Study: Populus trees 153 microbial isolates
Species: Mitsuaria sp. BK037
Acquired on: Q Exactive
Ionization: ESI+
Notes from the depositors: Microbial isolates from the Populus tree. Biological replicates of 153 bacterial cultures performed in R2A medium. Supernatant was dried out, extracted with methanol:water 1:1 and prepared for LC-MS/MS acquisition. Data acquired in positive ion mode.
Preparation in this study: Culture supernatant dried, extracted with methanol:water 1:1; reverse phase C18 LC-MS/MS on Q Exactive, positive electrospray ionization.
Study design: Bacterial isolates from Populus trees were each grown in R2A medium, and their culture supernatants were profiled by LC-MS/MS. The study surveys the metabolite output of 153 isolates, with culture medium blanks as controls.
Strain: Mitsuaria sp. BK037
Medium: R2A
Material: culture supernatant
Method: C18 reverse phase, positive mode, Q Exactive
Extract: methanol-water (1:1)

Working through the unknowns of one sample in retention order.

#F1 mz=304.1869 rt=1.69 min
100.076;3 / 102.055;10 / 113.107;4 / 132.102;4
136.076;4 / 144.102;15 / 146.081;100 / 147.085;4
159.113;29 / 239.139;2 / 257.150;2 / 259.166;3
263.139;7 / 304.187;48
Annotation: Tentative composition C13H26N3O5+. Confidence 0.88.
Annotated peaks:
- m/z 102.055 C4H8NO2+
- m/z 113.107 C6H13N2+ loss of C7H13NO5
- m/z 132.102 C6H14NO2+ loss of C7H12N2O3
- m/z 144.102 C7H14NO2+ loss of C6H12N2O3
- m/z 146.081 C6H12NO3+ loss of C7H14N2O2
- m/z 159.113 C7H15N2O2+ loss of C6H11NO3
- m/z 304.187 C13H26N3O5+ (precursor)

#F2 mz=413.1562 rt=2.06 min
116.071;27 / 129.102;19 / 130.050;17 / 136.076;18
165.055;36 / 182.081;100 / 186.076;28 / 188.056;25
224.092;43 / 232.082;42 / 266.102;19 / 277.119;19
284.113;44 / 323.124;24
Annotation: Losses from the precursor: C5H7NO3 to 284.113. By mass alone: 136.076 C8H10NO+, 130.050 C5H8NO3+, 129.102 C6H13N2O+, 116.071 C5H10NO2+. Often a marker: 136.076 (tyrosine immonium); isomers are possible. Formula candidates: C18H25N2O9+, score 0.42.

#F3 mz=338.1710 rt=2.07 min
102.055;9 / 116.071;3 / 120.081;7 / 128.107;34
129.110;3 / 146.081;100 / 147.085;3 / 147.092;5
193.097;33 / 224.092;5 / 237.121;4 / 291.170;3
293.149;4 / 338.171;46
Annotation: Likely formula C16H23N3O5 ([M+H]+, ion C16H24N3O5+). Confidence 0.80.
Annotated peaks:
- m/z 102.055 C4H8NO2+
- m/z 120.081 C8H10N+
- m/z 128.107 C7H14NO+
- m/z 146.081 C6H12NO3+ loss of C10H12N2O2
- m/z 147.092 C9H11N2+ loss of C7H13NO5
- m/z 193.097 C10H13N2O2+ loss of C6H11NO3
- m/z 224.092 C11H14NO4+ loss of C5H10N2O
- m/z 293.149 C15H21N2O4+ loss of CH3NO
- m/z 338.171 C16H24N3O5+ (precursor)

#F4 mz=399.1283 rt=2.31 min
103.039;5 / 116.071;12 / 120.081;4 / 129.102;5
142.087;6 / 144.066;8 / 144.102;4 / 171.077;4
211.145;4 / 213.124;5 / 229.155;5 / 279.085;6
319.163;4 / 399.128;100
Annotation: [M+Na]+ of C17H20N4O6; probably Riboflavin, Cc1cc2nc3c(=O)[nH]c(=O)nc-3n(CC(O)C(O)C(O)CO)c2cc1C or a near isomer. Likely class: Pteridines and derivatives. This ion alone may not settle the call. Confidence 0.82.
Annotated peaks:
- m/z 103.039 C4H7O3+
- m/z 116.071 C5H10NO2+
- m/z 120.081 C8H10N+
- m/z 129.102 C6H13N2O+
- m/z 142.087 C7H12NO2+
- m/z 144.066 C6H10NO3+
- m/z 144.102 C7H14NO2+
- m/z 171.077 C7H11N2O3+
- m/z 213.124 C10H17N2O3+ loss of C7H3N2NaO3
- m/z 399.128 C17H20N4NaO6+ (precursor)

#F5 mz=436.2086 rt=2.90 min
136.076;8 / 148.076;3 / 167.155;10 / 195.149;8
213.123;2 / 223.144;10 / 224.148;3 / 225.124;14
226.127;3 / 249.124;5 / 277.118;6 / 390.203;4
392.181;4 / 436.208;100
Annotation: Tentative composition C21H30N3O7+. Confidence 0.84.
Annotated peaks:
- m/z 136.076 C8H10NO+
- m/z 148.076 C9H10NO+
- m/z 167.155 C10H19N2+
- m/z 195.149 C11H19N2O+
- m/z 213.123 C10H17N2O3+
- m/z 223.144 C12H19N2O2+
- m/z 225.124 C11H17N2O3+
- m/z 249.124 C13H17N2O3+ loss of C8H13NO4
- m/z 277.118 C14H17N2O4+ loss of C7H13NO3
- m/z 390.203 C20H28N3O5+ loss of CH2O2
- m/z 392.181 C19H26N3O6+ loss of C2H4O
- m/z 436.208 C21H30N3O7+ (precursor)

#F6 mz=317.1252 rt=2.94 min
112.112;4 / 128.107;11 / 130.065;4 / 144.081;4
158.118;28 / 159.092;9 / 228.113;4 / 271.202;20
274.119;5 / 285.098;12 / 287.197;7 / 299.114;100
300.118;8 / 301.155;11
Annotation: Tentative composition C15H17N4O4+. A better scan would help confirm this. Confidence 0.63.
Annotated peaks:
- m/z 144.081 C10H10N+ loss of C5H7N3O4
- m/z 159.092 C10H11N2+ loss of C5H6N2O4
- m/z 274.119 C14H16N3O3+ loss of HNCO
- m/z 285.098 C14H13N4O3+ loss of CH4O
- m/z 299.114 C15H15N4O3+ loss of H2O

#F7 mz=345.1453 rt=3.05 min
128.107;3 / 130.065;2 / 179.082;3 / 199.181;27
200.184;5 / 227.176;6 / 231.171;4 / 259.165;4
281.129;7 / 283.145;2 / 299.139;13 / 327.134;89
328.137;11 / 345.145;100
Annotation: Tentative composition C18H21N2O5+. Confidence 0.58.
Annotated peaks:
- m/z 281.129 C17H17N2O2+ loss of CH2O2 + H2O
- m/z 299.139 C17H19N2O3+ loss of CH2O2
- m/z 327.134 C18H19N2O4+ loss of H2O
- m/z 345.145 C18H21N2O5+ (precursor)

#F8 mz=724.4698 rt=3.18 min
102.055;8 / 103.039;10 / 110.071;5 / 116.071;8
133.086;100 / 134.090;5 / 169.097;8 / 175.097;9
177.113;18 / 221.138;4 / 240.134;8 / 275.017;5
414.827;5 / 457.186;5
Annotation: By mass alone: 169.097 C8H13N2O2+, 133.086 C6H13O3+, 116.071 C5H10NO2+, 103.039 C4H7O3+, 102.055 C4H8NO2+. Often a marker: 133.086 (polyethylene glycol unit); isomers are possible.

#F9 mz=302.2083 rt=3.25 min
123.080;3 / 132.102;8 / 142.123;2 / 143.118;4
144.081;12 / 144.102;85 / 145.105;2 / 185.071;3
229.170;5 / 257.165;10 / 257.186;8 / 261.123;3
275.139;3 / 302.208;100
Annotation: Tentative composition C14H28N3O4+. Likely class: Carboxylic acids and derivatives. Confidence 0.63.
Annotated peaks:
- m/z 132.102 C6H14NO2+ loss of C8H14N2O2
- m/z 143.118 C7H15N2O+ loss of C7H13NO3
- m/z 144.081 C10H10N+ loss of C4H18N2O4
- m/z 144.102 C7H14NO2+ loss of C7H14N2O2
- m/z 257.186 C13H25N2O3+ loss of CH3NO
- m/z 302.208 C14H28N3O4+ (precursor)

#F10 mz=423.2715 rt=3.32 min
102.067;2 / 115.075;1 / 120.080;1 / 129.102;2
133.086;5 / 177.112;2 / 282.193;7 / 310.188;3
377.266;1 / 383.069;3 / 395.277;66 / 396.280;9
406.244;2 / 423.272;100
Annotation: Tentative composition C20H35N6O4+. Confidence 0.85.
Annotated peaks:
- m/z 282.193 C13H24N5O2+ loss of C7H11NO2
- m/z 310.188 C14H24N5O3+ loss of C6H11NO
- m/z 395.277 C19H35N6O3+ loss of CO
- m/z 423.272 C20H35N6O4+ (precursor)

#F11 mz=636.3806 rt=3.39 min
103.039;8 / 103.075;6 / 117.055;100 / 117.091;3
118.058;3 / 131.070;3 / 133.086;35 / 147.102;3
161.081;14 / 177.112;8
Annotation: [M+NH4]+ of C27H54O15; best candidate, uncertain: COC(=O)COCCOCCOCCOCCOCCOCCOCCOCCOCCOCCOCCOCCO. Likely class: Carboxylic acids and derivatives. Confidence 0.70.
Chance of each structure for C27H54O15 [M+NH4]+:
- 70% COC(=O)COCCOCCOCCOCCOCCOCCOCCOCCOCCOCCOCCOCCO
- 6% O=C(O)CCOCCOCCOCCOCCOCCOCCOCCOCCOCCOCCOCCOCCO
- 24% something else
Annotated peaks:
- m/z 103.039 C4H7O3+
- m/z 103.075 C5H11O2+
- m/z 117.055 C5H9O3+
- m/z 133.086 C6H13O3+
- m/z 161.081 C7H13O4+
- m/z 177.112 C8H17O4+

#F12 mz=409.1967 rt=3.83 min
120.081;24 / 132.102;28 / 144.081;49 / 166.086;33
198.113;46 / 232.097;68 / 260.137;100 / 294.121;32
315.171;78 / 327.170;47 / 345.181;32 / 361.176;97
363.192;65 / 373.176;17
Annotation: Likely formula C20H28N2O7 ([M+H]+, ion C20H29N2O7+). Confidence 0.80.
Annotated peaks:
- m/z 120.081 C8H10N+
- m/z 132.102 C6H14NO2+
- m/z 144.081 C10H10N+
- m/z 166.086 C9H12NO2+
- m/z 198.113 C10H16NO3+
- m/z 232.097 C13H14NO3+ loss of C7H15NO4
- m/z 294.121 C14H18N2O5+•
- m/z 315.171 C18H23N2O3+ loss of C2H6O4
- m/z 327.170 C19H23N2O3+ loss of CH6O4
- m/z 345.181 C19H25N2O4+ loss of CH2O2 + H2O
- m/z 361.176 C19H25N2O5+ loss of CH4O2
- m/z 363.192 C19H27N2O5+ loss of CH2O2
- m/z 373.176 C20H25N2O5+ loss of 2 H2O

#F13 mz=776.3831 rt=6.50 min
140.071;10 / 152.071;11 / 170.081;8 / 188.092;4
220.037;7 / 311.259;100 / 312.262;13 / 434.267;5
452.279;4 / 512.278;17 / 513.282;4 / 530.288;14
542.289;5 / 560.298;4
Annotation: By mass alone: 170.081 C8H12NO3+, 152.071 C8H10NO2+, 140.071 C7H10NO2+.

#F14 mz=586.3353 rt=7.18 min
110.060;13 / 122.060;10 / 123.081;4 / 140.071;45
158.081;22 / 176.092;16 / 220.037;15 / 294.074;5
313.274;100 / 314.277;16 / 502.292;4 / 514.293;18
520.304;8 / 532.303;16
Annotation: Likely formula C26H52NO11P ([M+H]+, ion C26H53NO11P+). Likely class: Glycerophospholipids. Confidence 0.77.
Annotated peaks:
- m/z 110.060 C6H8NO+
- m/z 122.060 C7H8NO+
- m/z 140.071 C7H10NO2+
- m/z 158.081 C7H12NO3+
- m/z 176.092 C7H14NO4+
- m/z 220.037 C7H11NO5P+
- m/z 294.074 C10H17NO7P+
- m/z 313.274 C19H37O3+
- m/z 502.292 C25H45NO7P+ loss of CH8O4
- m/z 514.293 C26H45NO7P+ loss of H8O4
- m/z 520.304 C25H47NO8P+ loss of CH6O3
- m/z 532.303 C26H47NO8P+ loss of 3 H2O

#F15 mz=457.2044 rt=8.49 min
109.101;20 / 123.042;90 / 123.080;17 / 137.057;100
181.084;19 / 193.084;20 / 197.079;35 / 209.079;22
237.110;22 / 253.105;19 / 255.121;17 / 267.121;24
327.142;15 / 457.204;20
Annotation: Likely formula C20H34O10 ([M+Na]+, ion C20H34NaO10+). Confidence 0.84.
Annotated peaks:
- m/z 109.101 C8H13+
- m/z 123.042 C5H8NaO2+
- m/z 123.080 C8H11O+
- m/z 137.057 C6H10NaO2+
- m/z 181.084 C8H14NaO3+
- m/z 193.084 C9H14NaO3+
- m/z 197.079 C8H14NaO4+
- m/z 209.079 C9H14NaO4+
- m/z 237.110 C11H18NaO4+
- m/z 253.105 C11H18NaO5+
- m/z 255.121 C11H20NaO5+
- m/z 267.121 C12H20NaO5+ loss of C8H14O5
- m/z 327.142 C14H24NaO7+ loss of C6H10O3
- m/z 457.204 C20H34NaO10+ (precursor)
